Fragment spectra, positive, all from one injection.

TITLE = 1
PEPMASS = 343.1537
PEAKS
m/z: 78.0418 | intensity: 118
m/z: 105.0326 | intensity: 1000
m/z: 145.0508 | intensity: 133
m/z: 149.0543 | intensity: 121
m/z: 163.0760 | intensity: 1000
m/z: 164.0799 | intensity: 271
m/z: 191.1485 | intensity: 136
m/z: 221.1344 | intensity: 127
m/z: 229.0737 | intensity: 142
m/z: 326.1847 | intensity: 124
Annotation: Composition C20H23O5+; not identified further. This scan alone may not settle the call. Elutes at 2.2 min.

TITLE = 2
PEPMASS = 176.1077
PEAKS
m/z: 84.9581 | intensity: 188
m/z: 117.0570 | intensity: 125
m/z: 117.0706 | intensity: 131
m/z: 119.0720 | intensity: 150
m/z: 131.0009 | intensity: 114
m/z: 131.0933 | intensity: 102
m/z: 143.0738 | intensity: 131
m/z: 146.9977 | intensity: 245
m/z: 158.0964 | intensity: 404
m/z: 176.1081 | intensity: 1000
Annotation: Likely formula C11H13NO ([M+H]+, ion C11H14NO+). Elutes at 2.2 min.

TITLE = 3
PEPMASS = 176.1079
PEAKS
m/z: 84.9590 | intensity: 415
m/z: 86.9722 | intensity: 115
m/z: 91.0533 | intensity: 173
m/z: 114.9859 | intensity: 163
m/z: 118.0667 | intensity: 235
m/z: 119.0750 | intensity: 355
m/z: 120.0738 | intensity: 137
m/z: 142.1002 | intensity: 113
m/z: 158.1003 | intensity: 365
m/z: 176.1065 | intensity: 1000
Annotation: Composition C11H14NO+; not identified further. This scan alone may not settle the call. Much of the strong signal is not assigned to this ion. Elutes at 2.0 min.

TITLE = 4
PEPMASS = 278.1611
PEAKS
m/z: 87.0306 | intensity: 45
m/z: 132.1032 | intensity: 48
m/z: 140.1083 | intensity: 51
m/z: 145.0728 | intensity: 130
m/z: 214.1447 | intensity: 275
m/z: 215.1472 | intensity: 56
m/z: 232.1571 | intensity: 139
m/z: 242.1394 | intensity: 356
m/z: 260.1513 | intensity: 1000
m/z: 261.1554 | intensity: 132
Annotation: Ion formula probably C12H24NO6+. This scan alone may not settle the call. Elutes at 2.3 min.

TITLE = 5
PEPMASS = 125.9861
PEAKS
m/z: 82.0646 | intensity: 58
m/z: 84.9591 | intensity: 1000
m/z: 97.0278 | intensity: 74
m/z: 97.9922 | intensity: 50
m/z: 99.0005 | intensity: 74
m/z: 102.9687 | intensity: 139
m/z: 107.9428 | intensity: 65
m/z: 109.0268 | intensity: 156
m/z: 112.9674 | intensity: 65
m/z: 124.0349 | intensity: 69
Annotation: Likely calcium adduct ion: CaC3H4NO2+. Estimated probability 0.65. Elutes at 2.1 min.

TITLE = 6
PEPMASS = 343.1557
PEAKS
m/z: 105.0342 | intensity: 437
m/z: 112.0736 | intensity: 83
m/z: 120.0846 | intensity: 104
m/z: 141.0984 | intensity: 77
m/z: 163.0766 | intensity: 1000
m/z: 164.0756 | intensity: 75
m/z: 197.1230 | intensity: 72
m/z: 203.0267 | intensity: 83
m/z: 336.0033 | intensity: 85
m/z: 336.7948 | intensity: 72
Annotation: [M+H]+ of C20H22O5; best candidate, uncertain: Di(propylene glycol) dibenzoate, CC(COCC(C)OC(=O)c1ccccc1)OC(=O)c1ccccc1. Estimated probability 0.52. Elutes at 2.2 min.
Ranked candidates for C20H22O5 [M+H]+: Di(propylene glycol) dibenzoate, CC(COCC(C)OC(=O)c1ccccc1)OC(=O)c1ccccc1, p=52% | 3-(3-benzoyloxypropoxy)propyl benzoate, O=C(OCCCOCCCOC(=O)c1ccccc1)c1ccccc1, p=7% | 2-(2-benzoyloxypropoxy)propyl benzoate, CC(COC(=O)c1ccccc1)OCC(C)OC(=O)c1ccccc1, p=6% | none of these, p=35%
Peaks: 105.0342 C7H5O+ | 163.0766 C10H11O2+ (C10H12O3 lost)

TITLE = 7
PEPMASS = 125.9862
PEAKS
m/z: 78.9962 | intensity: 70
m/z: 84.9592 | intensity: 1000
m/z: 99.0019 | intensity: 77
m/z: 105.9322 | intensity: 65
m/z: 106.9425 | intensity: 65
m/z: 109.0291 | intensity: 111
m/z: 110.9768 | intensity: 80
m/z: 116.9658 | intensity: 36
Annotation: Likely inorganic or metal-containing ion. This scan alone may not settle the call. Estimated probability 0.76. Elutes at 2.3 min.

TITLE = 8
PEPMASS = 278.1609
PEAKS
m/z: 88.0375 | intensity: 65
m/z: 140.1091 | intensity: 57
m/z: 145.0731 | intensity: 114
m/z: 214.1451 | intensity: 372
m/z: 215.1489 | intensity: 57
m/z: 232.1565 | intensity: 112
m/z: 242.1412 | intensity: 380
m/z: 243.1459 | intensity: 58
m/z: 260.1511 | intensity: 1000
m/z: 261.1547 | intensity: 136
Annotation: Ion formula probably C12H24NO6+. This scan alone may not settle the call. Elutes at 2.3 min.

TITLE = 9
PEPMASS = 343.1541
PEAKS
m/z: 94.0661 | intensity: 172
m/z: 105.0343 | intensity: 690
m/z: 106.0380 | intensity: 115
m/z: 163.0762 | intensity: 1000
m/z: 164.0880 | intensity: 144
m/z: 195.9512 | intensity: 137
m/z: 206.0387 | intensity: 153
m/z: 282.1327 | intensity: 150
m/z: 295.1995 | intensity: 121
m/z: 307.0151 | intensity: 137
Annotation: Tentatively Di(propylene glycol) dibenzoate, CC(COCC(C)OC(=O)c1ccccc1)OC(=O)c1ccccc1 or a related isomer (C20H22O5, [M+H]+). Elutes at 2.1 min.

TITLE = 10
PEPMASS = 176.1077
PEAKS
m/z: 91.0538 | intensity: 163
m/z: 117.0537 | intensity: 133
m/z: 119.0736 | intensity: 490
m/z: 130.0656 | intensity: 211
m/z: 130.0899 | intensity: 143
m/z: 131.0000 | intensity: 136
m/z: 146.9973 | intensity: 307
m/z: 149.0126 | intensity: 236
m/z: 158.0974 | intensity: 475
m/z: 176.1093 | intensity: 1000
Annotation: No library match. No confident formula. Losses from the precursor: H2O to 158.0974, C2H6O to 130.0656. By mass alone: 130.0656 C9H8N+, 91.0538 C7H7+. Elutes at 2.2 min.

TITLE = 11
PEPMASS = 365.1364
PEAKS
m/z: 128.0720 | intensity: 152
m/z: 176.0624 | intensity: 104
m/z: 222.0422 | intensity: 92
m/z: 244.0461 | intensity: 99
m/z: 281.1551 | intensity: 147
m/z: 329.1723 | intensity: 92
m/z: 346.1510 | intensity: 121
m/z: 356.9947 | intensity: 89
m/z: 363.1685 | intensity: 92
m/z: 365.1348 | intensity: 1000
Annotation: Ion formula probably C20H22NaO5+. This scan alone may not settle the call. Elutes at 2.1 min.

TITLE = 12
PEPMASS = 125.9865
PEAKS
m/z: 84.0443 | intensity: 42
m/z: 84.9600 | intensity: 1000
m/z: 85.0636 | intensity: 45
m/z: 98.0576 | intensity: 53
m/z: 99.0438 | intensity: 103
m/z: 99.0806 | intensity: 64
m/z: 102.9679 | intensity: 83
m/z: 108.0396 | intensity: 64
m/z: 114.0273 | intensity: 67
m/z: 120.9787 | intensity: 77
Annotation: Likely calcium adduct ion: CaC3H4NO2+. Estimated probability 0.65. Elutes at 2.1 min.

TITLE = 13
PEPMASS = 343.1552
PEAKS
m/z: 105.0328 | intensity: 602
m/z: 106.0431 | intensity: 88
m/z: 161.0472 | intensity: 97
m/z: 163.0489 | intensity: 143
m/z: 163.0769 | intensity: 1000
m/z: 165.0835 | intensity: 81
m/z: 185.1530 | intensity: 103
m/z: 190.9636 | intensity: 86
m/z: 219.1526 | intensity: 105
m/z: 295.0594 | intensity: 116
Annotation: Ion formula probably C20H23O5+. Elutes at 2.2 min.

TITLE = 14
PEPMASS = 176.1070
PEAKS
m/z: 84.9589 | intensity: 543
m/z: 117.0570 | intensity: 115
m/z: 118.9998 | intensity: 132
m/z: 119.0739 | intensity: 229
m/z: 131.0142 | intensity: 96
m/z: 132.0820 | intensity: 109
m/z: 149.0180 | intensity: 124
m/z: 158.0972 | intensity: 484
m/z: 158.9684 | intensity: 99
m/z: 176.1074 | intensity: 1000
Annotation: Ion formula probably C11H14NO+. This scan alone may not settle the call. Elutes at 2.2 min.

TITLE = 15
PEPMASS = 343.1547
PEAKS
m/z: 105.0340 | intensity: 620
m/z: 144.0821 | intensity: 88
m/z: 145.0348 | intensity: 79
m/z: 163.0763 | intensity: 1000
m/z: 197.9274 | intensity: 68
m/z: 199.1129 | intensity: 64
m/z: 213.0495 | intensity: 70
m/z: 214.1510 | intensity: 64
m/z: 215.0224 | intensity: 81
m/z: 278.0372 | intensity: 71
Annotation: [M+H]+ of C20H22O5; probably Di(propylene glycol) dibenzoate, CC(COCC(C)OC(=O)c1ccccc1)OC(=O)c1ccccc1 or a near isomer. Estimated probability 0.75. Elutes at 2.1 min.
Ranked candidates for C20H22O5 [M+H]+: Di(propylene glycol) dibenzoate, CC(COCC(C)OC(=O)c1ccccc1)OC(=O)c1ccccc1, p=42% | 2-(2-benzoyloxypropoxy)propyl benzoate, CC(COC(=O)c1ccccc1)OCC(C)OC(=O)c1ccccc1, p=24% | 3-(3-benzoyloxypropoxy)propyl benzoate, O=C(OCCCOCCCOC(=O)c1ccccc1)c1ccccc1, p=9% | none of these, p=25%
Peaks: 105.0340 C7H5O+ | 163.0763 C10H11O2+ (C10H12O3 lost) | 199.1129 C14H15O+ (C6H8O4 lost)

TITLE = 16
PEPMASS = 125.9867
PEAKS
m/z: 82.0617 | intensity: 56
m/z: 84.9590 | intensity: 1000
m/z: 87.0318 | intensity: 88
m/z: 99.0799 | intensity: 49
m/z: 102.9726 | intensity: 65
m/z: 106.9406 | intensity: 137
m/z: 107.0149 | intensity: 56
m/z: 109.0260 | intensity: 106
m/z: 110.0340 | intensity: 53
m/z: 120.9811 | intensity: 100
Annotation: Likely inorganic or metal-containing ion. Estimated probability 0.80. Elutes at 2.3 min.

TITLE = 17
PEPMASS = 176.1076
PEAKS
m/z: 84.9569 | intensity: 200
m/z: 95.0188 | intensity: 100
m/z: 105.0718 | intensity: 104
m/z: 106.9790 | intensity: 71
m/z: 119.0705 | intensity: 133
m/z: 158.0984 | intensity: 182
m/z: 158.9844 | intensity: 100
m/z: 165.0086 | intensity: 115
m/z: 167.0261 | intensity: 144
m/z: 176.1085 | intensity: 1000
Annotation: Likely formula C11H13NO ([M+H]+, ion C11H14NO+). Elutes at 2.1 min.

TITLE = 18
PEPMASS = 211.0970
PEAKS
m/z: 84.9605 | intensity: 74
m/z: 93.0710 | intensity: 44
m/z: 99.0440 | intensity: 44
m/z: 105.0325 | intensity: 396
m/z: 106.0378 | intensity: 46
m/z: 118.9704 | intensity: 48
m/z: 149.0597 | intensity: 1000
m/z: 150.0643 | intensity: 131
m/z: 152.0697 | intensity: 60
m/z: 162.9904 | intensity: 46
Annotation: Likely formula C11H14O4 ([M+H]+, ion C11H15O4+). This scan alone may not settle the call. Estimated probability 0.91. Elutes at 2.1 min.
Ranked candidates for C11H14O4 [M+H]+: 2-(2-Hydroxyethoxy)ethyl benzoate, O=C(OCCOCCO)c1ccccc1, p=39% | 2-(methoxymethoxy)ethyl benzoate, COCOCCOC(=O)c1ccccc1, p=14% | none of these, p=47%
Peaks: 93.0710 C7H9+ (C4H6O4 lost) | 99.0440 C5H7O2+ (C6H8O2 lost) | 149.0597 C9H9O2+ (C2H6O2 lost)

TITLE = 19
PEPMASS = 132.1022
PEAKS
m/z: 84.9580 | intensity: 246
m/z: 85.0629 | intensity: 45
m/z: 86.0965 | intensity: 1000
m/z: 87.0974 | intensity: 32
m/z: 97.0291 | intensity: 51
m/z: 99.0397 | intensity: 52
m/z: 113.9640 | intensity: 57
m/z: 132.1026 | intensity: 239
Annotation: Tentatively Leucine, CC(C)CC(N)C(=O)O or a related isomer (C6H13NO2, [M+H]+). Likely class: Carboxylic acids and derivatives. Estimated probability 0.60. Elutes at 2.2 min.
Ranked candidates for C6H13NO2 [M+H]+: Leucine, CC(C)CC(N)C(=O)O, p=60% | Isoleucine, CCC(C)C(N)C(=O)O, p=7% | none of these, p=33%
Peaks: 86.0965 C5H12N+ (CH2O2 lost) | 132.1026 precursor

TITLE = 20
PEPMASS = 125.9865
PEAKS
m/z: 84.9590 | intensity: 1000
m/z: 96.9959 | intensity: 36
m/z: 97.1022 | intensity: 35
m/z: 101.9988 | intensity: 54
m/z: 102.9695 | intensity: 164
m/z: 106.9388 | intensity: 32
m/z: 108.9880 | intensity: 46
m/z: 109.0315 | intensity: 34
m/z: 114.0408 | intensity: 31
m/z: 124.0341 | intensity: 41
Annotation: Likely calcium adduct ion: CaC3H4NO2+. Estimated probability 0.65. Elutes at 2.2 min.

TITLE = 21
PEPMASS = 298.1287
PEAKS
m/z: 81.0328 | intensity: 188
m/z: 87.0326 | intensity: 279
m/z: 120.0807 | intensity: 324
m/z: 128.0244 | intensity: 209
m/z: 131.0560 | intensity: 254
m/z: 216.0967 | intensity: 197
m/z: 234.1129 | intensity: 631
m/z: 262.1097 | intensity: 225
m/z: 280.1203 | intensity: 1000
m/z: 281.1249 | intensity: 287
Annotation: Composition C14H20NO6+; not identified further. This scan alone may not settle the call. Elutes at 2.3 min.

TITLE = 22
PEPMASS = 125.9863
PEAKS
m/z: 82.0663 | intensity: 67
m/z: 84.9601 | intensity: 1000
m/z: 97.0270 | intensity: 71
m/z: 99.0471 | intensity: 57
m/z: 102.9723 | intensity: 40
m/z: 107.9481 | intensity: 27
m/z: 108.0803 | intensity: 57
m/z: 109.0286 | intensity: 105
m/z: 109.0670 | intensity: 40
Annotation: Likely inorganic or metal-containing ion. Estimated probability 0.80. Elutes at 2.4 min.

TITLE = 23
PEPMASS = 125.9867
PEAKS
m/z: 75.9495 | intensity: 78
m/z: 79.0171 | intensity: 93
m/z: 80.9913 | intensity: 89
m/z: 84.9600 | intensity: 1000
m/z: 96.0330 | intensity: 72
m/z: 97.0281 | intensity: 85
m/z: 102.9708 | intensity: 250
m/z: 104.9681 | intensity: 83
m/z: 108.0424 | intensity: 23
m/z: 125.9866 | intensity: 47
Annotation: Likely magnesium adduct ion: MgC3H4NOS+. Estimated probability 0.61. Elutes at 2.3 min.

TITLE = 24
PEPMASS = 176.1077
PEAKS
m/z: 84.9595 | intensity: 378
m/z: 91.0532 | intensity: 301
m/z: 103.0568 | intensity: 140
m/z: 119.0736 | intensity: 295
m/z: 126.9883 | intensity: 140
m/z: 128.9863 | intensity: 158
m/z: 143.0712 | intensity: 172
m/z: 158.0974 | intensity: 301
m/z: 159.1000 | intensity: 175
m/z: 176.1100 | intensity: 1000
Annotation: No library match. No confident formula. Losses from the precursor: H2O to 158.0974. Elutes at 2.1 min.

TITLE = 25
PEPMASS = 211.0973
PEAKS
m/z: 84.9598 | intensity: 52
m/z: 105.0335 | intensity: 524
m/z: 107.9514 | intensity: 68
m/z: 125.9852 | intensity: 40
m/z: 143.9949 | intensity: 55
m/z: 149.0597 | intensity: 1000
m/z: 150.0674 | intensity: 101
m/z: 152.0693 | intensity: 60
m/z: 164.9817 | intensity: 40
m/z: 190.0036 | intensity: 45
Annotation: Likely formula C11H14O4 ([M+H]+, ion C11H15O4+). This scan alone may not settle the call. Estimated probability 0.91. Elutes at 2.1 min.
Ranked candidates for C11H14O4 [M+H]+: 2-(2-Hydroxyethoxy)ethyl benzoate, O=C(OCCOCCO)c1ccccc1, p=39% | 2-(methoxymethoxy)ethyl benzoate, COCOCCOC(=O)c1ccccc1, p=14% | none of these, p=47%
Peaks: 105.0335 C7H5O+ (C4H10O3 lost) | 149.0597 C9H9O2+ (C2H6O2 lost) | 150.0674 C9H10O2+•

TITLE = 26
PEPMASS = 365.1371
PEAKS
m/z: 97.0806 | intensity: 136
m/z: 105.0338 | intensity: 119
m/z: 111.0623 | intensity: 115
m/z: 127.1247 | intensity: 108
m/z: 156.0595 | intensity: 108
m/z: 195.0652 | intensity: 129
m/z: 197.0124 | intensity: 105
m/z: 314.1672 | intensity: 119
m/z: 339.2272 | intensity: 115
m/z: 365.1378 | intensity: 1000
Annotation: Composition C20H22NaO5+; not identified further. This ion alone may not settle the call. Elutes at 2.1 min.

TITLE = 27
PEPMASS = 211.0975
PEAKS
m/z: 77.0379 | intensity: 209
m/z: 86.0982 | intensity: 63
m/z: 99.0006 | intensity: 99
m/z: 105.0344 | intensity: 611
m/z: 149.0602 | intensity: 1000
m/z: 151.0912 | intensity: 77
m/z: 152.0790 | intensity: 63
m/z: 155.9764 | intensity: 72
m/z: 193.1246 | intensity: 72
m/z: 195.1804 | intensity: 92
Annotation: Likely formula C11H14O4 ([M+H]+, ion C11H15O4+). Likely class: Benzene and substituted derivatives. Estimated probability 0.88. Elutes at 2.1 min.
Ranked candidates for C11H14O4 [M+H]+: 2-(2-Hydroxyethoxy)ethyl benzoate, O=C(OCCOCCO)c1ccccc1, p=38% | 2-(methoxymethoxy)ethyl benzoate, COCOCCOC(=O)c1ccccc1, p=12% | none of these, p=50%
Peaks: 77.0379 C6H5+ (C5H10O4 lost) | 105.0344 C7H5O+ (C4H10O3 lost) | 149.0602 C9H9O2+ (C2H6O2 lost)

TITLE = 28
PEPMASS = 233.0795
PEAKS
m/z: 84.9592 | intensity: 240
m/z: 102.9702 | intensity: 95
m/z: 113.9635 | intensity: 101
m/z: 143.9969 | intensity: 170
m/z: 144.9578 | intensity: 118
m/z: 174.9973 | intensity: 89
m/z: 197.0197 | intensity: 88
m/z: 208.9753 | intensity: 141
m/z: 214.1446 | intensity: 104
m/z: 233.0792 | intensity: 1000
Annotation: Composition C11H14NaO4+; not identified further. This ion alone may not settle the call. Elutes at 2.4 min.

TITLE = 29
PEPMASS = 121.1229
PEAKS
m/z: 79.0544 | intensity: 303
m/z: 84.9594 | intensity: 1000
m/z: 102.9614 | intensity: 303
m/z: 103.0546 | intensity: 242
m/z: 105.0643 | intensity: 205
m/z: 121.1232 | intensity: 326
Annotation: Composition C6H17O2+; not identified further. This ion alone may not settle the call. Elutes at 2.2 min.

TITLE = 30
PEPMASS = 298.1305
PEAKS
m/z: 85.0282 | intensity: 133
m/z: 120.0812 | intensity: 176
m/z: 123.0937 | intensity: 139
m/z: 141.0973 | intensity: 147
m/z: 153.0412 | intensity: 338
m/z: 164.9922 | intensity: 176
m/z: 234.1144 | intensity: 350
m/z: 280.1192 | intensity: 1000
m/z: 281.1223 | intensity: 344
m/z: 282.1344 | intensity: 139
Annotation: Composition C14H20NO6+; not identified further. This scan alone may not settle the call. Elutes at 2.2 min.

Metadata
Source: Homo sapiens
Mass spectrometer: maXis
Sample: treatment: antibiotic use: <1 week; clinical group: rotavirus vaccine non-responder; cesarean delivery: No; extract: 90% ethanol; material: stool
Project: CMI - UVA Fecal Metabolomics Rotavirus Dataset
